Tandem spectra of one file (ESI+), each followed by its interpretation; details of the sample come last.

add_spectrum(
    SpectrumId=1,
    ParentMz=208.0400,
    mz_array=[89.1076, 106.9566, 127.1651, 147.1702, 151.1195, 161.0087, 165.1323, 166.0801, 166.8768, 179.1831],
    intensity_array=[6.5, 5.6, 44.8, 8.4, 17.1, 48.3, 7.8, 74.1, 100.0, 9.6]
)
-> Reads as inorganic or metal-containing ion. This scan alone may not settle the call. Estimated probability 0.71. It comes off at 1025 s.

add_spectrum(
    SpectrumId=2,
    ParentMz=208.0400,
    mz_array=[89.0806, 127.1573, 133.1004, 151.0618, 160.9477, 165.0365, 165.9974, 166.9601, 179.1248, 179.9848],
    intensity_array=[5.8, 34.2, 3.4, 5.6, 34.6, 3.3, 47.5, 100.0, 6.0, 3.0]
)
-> Reads as inorganic or metal-containing ion. This scan alone may not settle the call. Estimated probability 0.75. It comes off at 1026 s.

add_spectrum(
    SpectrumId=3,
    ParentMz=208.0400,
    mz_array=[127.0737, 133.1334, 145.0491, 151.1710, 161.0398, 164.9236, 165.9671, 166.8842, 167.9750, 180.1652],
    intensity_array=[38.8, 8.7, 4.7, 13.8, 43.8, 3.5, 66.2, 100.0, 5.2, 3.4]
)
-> Reads as inorganic or metal-containing ion. This scan alone may not settle the call. Estimated probability 0.75. It comes off at 1028 s.

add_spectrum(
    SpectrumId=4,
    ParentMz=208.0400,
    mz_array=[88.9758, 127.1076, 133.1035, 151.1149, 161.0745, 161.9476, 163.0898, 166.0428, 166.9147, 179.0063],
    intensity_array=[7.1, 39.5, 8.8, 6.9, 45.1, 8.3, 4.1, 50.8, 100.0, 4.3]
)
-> Reads as inorganic or metal-containing ion. This scan alone may not settle the call. Estimated probability 0.77. It comes off at 1029 s.

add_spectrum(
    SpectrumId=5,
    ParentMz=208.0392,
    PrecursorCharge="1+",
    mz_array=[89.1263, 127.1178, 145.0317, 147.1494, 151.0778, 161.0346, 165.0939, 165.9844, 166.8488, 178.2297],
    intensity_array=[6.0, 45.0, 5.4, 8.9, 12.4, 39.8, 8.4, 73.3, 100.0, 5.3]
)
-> Reads as inorganic or metal-containing ion. This scan alone may not settle the call. Estimated probability 0.73. It comes off at 1030 s.

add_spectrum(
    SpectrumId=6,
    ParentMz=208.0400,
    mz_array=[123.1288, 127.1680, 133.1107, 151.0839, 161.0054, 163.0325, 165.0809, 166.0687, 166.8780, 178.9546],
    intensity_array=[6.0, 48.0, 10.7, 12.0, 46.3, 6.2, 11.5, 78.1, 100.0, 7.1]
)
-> Reads as inorganic or metal-containing ion. This scan alone may not settle the call. Estimated probability 0.75. It comes off at 1031 s.

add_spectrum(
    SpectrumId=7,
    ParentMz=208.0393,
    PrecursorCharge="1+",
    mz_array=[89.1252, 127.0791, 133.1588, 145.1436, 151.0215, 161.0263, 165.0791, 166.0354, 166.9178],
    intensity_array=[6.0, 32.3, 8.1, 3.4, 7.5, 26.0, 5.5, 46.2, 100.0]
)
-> Reads as inorganic or metal-containing ion. This scan alone may not settle the call. Estimated probability 0.78. It comes off at 1032 s.

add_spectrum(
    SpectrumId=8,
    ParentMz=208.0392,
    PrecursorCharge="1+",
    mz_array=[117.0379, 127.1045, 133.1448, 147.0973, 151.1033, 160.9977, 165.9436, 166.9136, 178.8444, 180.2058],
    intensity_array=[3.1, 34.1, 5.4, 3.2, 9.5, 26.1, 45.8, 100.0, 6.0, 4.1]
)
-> Reads as inorganic or metal-containing ion. This scan alone may not settle the call. Estimated probability 0.78. It comes off at 1033 s.

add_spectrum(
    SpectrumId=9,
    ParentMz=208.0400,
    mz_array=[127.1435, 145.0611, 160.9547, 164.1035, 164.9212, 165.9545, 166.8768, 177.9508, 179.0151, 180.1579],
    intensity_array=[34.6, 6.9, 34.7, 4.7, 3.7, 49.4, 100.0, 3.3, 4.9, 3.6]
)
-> Reads as inorganic or metal-containing ion. This scan alone may not settle the call. Estimated probability 0.75. It comes off at 1035 s.

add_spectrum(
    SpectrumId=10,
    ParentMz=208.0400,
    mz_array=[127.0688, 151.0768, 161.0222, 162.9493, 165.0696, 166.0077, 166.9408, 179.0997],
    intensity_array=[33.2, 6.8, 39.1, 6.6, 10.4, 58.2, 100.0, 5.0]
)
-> Reads as inorganic or metal-containing ion. This scan alone may not settle the call. Estimated probability 0.76. It comes off at 1036 s.

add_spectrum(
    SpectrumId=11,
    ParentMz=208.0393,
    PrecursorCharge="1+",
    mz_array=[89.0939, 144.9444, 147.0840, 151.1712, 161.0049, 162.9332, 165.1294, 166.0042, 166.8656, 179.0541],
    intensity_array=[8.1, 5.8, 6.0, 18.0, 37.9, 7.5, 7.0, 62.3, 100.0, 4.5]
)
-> Reads as inorganic or metal-containing ion. This scan alone may not settle the call. Estimated probability 0.78. It comes off at 1037 s.

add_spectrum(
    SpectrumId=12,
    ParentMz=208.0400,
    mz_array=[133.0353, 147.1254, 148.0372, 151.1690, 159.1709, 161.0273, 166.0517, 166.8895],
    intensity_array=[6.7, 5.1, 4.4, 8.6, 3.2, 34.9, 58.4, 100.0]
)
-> Reads as inorganic or metal-containing ion. This scan alone may not settle the call. Estimated probability 0.74. It comes off at 1038 s.

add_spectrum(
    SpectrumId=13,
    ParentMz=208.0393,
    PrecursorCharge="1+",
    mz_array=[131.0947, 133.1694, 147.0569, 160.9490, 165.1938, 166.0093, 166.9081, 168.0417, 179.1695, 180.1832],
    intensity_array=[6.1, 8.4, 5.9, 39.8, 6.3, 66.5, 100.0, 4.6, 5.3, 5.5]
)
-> Reads as inorganic or metal-containing ion. This scan alone may not settle the call. Estimated probability 0.75. It comes off at 1039 s.

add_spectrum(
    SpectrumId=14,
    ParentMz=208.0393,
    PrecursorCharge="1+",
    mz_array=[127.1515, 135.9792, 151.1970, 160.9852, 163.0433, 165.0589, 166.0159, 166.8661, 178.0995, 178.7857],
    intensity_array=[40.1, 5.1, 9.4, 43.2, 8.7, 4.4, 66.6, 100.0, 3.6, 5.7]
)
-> Reads as inorganic or metal-containing ion. This scan alone may not settle the call. Estimated probability 0.78. It comes off at 1040 s.

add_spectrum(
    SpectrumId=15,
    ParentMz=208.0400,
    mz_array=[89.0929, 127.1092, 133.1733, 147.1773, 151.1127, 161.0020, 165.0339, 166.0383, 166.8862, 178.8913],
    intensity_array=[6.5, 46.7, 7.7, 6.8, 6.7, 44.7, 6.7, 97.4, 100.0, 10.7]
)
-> Reads as inorganic or metal-containing ion. This scan alone may not settle the call. Estimated probability 0.74. It comes off at 1042 s.

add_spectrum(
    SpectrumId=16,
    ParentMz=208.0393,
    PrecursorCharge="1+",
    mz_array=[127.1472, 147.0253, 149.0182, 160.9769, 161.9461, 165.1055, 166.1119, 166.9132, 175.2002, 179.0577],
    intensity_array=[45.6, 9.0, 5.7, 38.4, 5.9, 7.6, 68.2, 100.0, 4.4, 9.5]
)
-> Reads as inorganic or metal-containing ion. This scan alone may not settle the call. Estimated probability 0.78. It comes off at 1043 s.

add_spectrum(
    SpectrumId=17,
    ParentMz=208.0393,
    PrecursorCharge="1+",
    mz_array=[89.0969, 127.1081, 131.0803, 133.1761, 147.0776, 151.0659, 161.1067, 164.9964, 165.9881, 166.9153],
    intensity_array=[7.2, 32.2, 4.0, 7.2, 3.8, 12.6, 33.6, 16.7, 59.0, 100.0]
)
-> Reads as inorganic or metal-containing ion. This scan alone may not settle the call. Estimated probability 0.78. It comes off at 1044 s.

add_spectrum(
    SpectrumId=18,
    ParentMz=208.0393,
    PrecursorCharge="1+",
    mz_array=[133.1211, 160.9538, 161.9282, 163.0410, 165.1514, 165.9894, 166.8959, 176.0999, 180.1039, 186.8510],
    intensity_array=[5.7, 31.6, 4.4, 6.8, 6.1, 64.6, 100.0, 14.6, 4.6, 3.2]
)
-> Reads as inorganic or metal-containing ion. This scan alone may not settle the call. Estimated probability 0.60. It comes off at 1045 s.

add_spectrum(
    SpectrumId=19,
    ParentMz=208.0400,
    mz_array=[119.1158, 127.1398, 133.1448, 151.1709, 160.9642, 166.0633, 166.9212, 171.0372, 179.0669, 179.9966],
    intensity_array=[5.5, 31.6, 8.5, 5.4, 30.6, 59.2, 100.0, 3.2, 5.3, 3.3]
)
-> Reads as inorganic or metal-containing ion. This scan alone may not settle the call. Estimated probability 0.75. It comes off at 1051 s.

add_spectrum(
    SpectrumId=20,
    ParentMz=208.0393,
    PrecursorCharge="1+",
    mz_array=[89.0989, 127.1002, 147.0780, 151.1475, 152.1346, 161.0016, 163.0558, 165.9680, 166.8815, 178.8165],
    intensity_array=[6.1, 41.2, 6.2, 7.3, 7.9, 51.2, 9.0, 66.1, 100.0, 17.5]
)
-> Reads as inorganic or metal-containing ion. This scan alone may not settle the call. Estimated probability 0.77. It comes off at 1052 s.

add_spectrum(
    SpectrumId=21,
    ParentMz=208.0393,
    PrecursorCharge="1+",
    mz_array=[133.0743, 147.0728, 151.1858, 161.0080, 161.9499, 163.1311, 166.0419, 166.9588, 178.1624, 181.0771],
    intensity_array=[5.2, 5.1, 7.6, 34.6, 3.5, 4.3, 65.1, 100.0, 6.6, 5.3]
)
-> Reads as inorganic or metal-containing ion. This scan alone may not settle the call. Estimated probability 0.78. It comes off at 1053 s.

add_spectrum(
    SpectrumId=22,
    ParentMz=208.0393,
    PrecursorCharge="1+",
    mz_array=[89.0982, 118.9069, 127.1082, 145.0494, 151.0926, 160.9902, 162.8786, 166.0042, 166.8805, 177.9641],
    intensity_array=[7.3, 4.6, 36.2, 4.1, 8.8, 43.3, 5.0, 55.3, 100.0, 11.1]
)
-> Reads as inorganic or metal-containing ion. This scan alone may not settle the call. Estimated probability 0.78. It comes off at 1054 s.

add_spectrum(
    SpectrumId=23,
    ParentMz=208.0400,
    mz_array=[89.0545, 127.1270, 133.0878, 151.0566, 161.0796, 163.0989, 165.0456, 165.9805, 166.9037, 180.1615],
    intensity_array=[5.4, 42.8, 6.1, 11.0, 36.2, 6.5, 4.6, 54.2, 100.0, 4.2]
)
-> Reads as inorganic or metal-containing ion. This scan alone may not settle the call. Estimated probability 0.78. It comes off at 1055 s.

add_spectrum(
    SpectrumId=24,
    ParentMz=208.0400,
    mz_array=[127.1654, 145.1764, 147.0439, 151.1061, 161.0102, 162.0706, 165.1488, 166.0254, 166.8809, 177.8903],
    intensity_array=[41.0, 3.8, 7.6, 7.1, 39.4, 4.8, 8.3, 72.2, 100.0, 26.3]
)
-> Reads as inorganic or metal-containing ion. This scan alone may not settle the call. Estimated probability 0.78. It comes off at 1056 s.

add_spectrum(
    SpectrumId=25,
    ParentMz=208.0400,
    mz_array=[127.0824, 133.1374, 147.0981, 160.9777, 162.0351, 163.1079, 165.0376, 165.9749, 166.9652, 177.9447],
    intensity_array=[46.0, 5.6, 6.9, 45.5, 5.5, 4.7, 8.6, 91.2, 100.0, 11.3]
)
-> Reads as inorganic or metal-containing ion. This scan alone may not settle the call. Estimated probability 0.75. It comes off at 1059 s.

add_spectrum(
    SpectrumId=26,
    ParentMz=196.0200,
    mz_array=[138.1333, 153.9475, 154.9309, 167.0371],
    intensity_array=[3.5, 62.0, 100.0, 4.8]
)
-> Reads as inorganic or metal-containing ion. Estimated probability 0.80. It comes off at 1061 s.

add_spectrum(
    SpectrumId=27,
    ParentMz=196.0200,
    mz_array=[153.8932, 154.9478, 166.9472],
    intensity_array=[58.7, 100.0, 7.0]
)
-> Reads as inorganic or metal-containing ion. This scan alone may not settle the call. Estimated probability 0.78. It comes off at 1062 s.

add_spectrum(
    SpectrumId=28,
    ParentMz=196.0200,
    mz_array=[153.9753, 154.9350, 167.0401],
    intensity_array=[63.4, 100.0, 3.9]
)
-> Reads as inorganic or metal-containing ion. Estimated probability 0.80. It comes off at 1065 s.

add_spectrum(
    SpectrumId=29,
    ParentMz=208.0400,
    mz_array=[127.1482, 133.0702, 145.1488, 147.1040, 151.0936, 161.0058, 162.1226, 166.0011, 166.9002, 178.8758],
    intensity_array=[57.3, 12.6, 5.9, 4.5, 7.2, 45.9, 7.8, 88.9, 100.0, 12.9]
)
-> Reads as inorganic or metal-containing ion. This scan alone may not settle the call. Estimated probability 0.78. It comes off at 1066 s.

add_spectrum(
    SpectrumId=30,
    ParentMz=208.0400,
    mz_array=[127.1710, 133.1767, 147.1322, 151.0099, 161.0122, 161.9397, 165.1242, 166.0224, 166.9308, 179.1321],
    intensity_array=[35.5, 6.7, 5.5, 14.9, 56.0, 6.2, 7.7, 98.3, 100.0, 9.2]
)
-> Reads as inorganic or metal-containing ion. This scan alone may not settle the call. Estimated probability 0.69. It comes off at 1067 s.

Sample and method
Source: Thalassiosira pseudonana
MS platform: Thermo Scientific LTQ FT Ultra
Method: reverse phase LC, LTQ FT Ultra, ESI positive
Extract: 90:10 water:acetonitrile
Study: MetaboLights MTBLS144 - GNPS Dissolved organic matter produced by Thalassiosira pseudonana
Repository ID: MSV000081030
